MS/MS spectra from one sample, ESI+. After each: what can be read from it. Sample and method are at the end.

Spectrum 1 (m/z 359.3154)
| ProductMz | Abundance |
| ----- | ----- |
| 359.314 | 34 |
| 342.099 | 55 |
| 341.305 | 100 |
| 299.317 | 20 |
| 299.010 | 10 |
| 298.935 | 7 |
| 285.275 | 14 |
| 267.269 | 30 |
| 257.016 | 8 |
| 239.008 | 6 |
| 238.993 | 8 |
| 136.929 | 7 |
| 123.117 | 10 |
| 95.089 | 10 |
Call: Precursor loses H2O to 341.305. A weak lead: MG 18:0, C21H42O4, [M+H]+. A better scan would help confirm this. Confidence 0.55. Eluted at 3.7 min.

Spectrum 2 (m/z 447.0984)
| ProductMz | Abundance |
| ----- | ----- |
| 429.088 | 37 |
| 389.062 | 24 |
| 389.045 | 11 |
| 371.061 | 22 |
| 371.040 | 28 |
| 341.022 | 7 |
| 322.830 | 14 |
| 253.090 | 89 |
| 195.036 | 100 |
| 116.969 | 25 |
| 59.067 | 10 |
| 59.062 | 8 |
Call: Precursor loses H2O to 429.088. Tentative formulas, best first: C22H18F3N2O3S+ 0.58. Top candidate: [M+H]+ of C22H17F3N2O3S. Assuming C22H18F3N2O3S+: peaks explained: 429.088 C22H16F3N2O2S+, 389.045 C20H12F3O3S+. Eluted at 3.7 min.

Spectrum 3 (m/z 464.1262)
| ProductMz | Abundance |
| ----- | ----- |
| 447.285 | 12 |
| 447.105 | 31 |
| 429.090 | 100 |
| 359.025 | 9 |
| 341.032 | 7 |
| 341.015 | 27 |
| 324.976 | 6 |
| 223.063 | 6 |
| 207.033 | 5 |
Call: Reads as siloxane background ion. Confidence 0.95. Eluted at 3.7 min.

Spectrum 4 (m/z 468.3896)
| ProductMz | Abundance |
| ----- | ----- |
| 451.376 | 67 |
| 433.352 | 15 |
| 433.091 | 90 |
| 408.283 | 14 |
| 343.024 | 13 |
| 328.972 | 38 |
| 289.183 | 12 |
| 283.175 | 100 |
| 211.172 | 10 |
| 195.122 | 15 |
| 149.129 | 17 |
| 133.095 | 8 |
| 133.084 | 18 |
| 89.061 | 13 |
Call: Precursor loses H2O + NH3 to 433.352. Main product ions: 283.175 C12H27O7+, 195.122 C8H19O5+. Best ion formula, uncertain: C24H54NO7+. Eluted at 3.7 min.

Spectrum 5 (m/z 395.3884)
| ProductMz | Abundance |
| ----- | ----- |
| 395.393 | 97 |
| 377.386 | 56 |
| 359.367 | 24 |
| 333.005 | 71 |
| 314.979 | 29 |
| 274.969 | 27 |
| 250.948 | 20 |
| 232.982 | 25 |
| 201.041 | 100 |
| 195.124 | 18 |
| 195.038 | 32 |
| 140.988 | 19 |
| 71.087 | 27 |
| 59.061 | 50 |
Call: Precursor loses 2 H2O to 359.367. Fragments with one fitting formula: 59.061 C2H7N2+. Eluted at 3.8 min.

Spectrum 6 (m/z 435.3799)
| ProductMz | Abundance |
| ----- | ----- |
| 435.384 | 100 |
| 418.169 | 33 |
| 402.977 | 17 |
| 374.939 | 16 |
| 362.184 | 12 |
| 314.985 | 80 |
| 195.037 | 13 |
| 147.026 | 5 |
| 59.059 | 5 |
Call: Ion formula C26H52NaO3+; adduct and structure open. This ion alone may not settle the call. Eluted at 3.8 min.

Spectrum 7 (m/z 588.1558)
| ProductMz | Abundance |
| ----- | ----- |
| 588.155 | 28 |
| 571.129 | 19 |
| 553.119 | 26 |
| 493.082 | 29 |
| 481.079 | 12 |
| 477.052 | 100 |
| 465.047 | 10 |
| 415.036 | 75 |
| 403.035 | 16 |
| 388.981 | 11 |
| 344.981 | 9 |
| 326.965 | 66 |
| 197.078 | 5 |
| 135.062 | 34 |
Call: Precursor loses NH3 to 571.129, H2O + NH3 to 553.119. Eluted at 3.8 min.

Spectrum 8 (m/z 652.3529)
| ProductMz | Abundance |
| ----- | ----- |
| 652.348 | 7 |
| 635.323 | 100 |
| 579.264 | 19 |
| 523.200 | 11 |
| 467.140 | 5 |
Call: Fragments: 635.323 C34H53O7P2+, 579.264 C30H45O7P2+, 523.200 C26H37O7P2+, 467.140 C22H29O7P2+. Best ion formula, uncertain: C34H56NO7P2+. Confidence 0.57. Eluted at 3.8 min.

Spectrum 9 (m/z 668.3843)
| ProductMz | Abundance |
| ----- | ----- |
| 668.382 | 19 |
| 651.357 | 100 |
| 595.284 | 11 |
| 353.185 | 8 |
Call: Precursor loses NH3 to 651.357. Tentative formulas, best first: C31H58NO14+ 0.35. Eluted at 3.8 min.

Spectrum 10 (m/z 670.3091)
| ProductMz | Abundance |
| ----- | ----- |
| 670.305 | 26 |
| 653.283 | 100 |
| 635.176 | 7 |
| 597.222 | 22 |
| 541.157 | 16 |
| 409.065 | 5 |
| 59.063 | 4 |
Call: Precursor loses NH3 to 653.283. Tentative formulas, best first: C36H43F3N3O6+ 0.11; C36H45N3NaO8+ 0.09. Eluted at 3.8 min.

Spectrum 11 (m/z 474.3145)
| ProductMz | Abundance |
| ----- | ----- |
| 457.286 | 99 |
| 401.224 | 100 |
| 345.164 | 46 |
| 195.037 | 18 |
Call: Tentative formulas, best first: C21H45N3NaO7+ 0.09. Eluted at 3.8 min.

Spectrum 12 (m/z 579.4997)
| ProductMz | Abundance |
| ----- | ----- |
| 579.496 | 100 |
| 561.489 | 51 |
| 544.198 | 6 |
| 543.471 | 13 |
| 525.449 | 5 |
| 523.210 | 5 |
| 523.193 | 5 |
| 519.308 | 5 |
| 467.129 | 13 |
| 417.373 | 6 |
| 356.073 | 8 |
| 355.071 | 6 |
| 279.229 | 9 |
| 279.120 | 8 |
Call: Precursor loses H2O to 561.489. Fragments: 561.489 C36H65O4+, 525.449 C32H61O5+, 417.373 C28H49O2+. Best ion formula, uncertain: C36H67O5+. Eluted at 3.8 min.

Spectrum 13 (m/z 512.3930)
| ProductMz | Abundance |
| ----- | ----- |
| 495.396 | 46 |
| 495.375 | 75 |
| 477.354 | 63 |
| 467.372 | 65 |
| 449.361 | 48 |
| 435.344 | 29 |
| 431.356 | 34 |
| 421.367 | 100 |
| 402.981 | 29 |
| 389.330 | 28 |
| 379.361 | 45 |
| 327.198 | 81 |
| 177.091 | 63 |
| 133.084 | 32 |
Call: Precursor loses H2O + NH3 to 477.354, CH3NO to 467.372. Best ion formula, uncertain: C29H54NO6+. A better scan would help confirm this. Eluted at 3.9 min.

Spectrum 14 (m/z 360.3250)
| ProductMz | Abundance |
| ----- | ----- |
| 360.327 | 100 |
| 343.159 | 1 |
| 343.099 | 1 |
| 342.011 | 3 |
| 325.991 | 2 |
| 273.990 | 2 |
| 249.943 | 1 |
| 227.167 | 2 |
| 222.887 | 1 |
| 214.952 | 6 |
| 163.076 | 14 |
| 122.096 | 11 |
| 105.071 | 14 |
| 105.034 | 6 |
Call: Main product ions: 122.096 C8H12N+, 105.071 C8H9+, 105.034 C7H5O+. Ion formula C24H42NO+; adduct and structure open. Confidence 0.99. Eluted at 3.9 min.

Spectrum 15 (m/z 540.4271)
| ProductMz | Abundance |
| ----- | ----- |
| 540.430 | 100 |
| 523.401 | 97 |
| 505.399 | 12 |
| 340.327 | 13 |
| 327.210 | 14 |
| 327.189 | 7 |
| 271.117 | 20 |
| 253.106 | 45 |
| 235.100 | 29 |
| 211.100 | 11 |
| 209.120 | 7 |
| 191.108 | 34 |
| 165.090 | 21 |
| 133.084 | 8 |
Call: Precursor loses NH3 to 523.401. Best ion formula, uncertain: C31H58NO6+. This spectrum alone may not be enough to confirm it. Confidence 0.50. Eluted at 3.9 min.

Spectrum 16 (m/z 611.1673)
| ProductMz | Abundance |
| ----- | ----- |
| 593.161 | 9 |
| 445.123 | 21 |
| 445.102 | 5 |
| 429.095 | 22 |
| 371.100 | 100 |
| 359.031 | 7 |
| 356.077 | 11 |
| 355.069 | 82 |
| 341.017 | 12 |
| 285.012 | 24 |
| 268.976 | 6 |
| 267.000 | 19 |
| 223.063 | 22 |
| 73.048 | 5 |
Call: Reads as siloxane background ion. Confidence 0.95. Eluted at 3.9 min.

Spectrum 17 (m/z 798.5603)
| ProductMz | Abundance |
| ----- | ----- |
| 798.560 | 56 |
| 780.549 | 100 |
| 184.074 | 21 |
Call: Precursor loses H2O to 780.549. Best ion formula, uncertain: C44H81NO9P+. A better scan would help confirm this. Eluted at 4.0 min.

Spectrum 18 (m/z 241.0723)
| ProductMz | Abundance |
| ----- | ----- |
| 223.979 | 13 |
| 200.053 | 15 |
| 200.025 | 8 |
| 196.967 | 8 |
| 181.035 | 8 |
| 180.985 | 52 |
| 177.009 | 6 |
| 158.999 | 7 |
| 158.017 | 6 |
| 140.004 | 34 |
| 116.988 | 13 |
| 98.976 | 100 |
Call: Reads as metal adduct ion. A better scan would help confirm this. Confidence 0.82. Eluted at 4.0 min.

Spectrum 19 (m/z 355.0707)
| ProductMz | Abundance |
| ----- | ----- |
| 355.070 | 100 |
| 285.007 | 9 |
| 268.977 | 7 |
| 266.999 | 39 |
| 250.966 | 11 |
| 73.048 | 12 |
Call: Reads as siloxane background ion. Confidence 0.95. Eluted at 4.0 min.

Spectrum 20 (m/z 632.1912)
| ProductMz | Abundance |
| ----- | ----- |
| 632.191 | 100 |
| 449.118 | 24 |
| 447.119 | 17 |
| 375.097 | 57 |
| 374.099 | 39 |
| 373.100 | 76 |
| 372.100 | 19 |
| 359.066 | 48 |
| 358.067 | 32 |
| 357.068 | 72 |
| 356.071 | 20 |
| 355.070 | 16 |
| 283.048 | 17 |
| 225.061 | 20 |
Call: Unassigned. Eluted at 4.0 min.

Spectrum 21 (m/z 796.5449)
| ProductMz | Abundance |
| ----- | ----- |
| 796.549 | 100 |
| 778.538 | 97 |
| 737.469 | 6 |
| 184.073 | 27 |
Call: Precursor loses H2O to 778.538. Peaks explained: 778.538 C44H77NO8P+, 184.073 C5H15NO4P+. Ion C44H79NO9P+, likely [M+H]+ of C44H78NO9P; structure open. Confidence 0.76. Eluted at 4.1 min.

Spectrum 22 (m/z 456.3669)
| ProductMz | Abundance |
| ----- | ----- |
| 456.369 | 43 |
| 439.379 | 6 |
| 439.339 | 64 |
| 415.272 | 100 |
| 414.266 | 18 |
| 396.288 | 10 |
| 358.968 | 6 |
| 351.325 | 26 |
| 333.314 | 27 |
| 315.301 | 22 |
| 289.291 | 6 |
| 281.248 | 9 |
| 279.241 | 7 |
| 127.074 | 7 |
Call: Best ion formula, uncertain: C26H50NO5+. A better scan would help confirm this. Eluted at 4.1 min.

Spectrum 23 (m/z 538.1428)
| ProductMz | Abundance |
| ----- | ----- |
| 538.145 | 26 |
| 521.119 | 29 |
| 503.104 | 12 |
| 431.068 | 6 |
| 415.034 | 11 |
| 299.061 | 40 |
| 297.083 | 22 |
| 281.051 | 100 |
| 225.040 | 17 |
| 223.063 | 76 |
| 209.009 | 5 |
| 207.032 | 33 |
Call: Precursor loses NH3 to 521.119, H2O + NH3 to 503.104. Eluted at 4.1 min.

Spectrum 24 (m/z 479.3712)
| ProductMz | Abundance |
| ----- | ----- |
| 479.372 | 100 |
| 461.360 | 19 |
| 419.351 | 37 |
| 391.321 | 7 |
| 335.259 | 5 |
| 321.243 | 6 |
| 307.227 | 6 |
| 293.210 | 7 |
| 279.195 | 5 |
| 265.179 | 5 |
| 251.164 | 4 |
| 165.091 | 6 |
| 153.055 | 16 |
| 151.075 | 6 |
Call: Precursor loses H2O to 461.360, C2H4O2 to 419.351. Fragment formulas: 461.360 C29H49O4+, 419.351 C27H47O3+. Ion C29H51O5+, likely [M+H]+ of C29H50O5; structure open. Confidence 0.84. Eluted at 4.2 min.

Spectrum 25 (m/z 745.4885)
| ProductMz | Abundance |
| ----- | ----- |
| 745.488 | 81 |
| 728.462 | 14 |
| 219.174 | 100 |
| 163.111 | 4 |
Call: Precursor loses NH3 to 728.462. Assigned ions: 728.462 C44H62N3O6+, 219.174 C15H23O+, 163.111 C11H15O+. [M+NH4]+ of C44H61N3O6; best candidate, uncertain: CC(C)(C)c1cc(Cn2c(=O)n(Cc3cc(C(C)(C)C)c(O)c(C(C)(C)C)c3)c(=O)n(Cc3cc(C(C)(C)C)c(O)c(C(C)(C)C)c3)c2=O)ccc1O. Class: Benzene and substituted derivatives. Confidence 0.67. Eluted at 4.3 min.
Candidates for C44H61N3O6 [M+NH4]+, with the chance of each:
- CC(C)(C)c1cc(Cn2c(=O)n(Cc3cc(C(C)(C)C)c(O)c(C(C)(C)C)c3)c(=O)n(Cc3cc(C(C)(C)C)c(O)c(C(C)(C)C)c3)c2=O)ccc1O 67%
- something else 33%

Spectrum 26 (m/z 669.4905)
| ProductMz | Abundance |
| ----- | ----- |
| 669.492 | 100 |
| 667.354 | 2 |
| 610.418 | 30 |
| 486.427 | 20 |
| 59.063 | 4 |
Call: Precursor loses C3H9N to 610.418. A weak lead: SM 30:1;O2, C35H71N2O6P, [M+Na]+. Confidence 0.52. Eluted at 4.3 min.

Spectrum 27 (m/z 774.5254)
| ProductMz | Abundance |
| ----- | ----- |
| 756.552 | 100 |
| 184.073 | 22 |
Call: Best ion formula, uncertain: C41H77NO10P+. Much of the strong signal is not assigned to this ion. Eluted at 4.4 min.

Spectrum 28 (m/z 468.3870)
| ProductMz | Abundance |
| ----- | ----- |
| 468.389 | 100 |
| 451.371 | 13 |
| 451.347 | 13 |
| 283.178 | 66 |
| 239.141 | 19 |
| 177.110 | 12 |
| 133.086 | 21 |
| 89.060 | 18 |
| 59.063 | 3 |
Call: Best ion formula, uncertain: C24H54NO7+. This spectrum alone may not be enough to confirm it. Eluted at 4.4 min.

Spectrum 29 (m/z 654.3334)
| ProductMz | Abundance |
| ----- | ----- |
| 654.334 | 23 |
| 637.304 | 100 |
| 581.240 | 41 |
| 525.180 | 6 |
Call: Fragment formulas: 637.304 C33H51O8P2+, 581.240 C29H43O8P2+. Tentatively CC(C)(C)c1ccc(OP2(=O)OCC3(CO2)COP(=O)(Oc2ccc(C(C)(C)C)cc2C(C)(C)C)OC3)c(C(C)(C)C)c1 or a related isomer (C33H50O8P2, [M+NH4]+). Confidence 0.50. Eluted at 4.4 min.
Candidates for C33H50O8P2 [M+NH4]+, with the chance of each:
- CC(C)(C)c1ccc(OP2(=O)OCC3(CO2)COP(=O)(Oc2ccc(C(C)(C)C)cc2C(C)(C)C)OC3)c(C(C)(C)C)c1 37%
- something else 63%

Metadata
Run type: pooled QC
Method: positive ion mode
Data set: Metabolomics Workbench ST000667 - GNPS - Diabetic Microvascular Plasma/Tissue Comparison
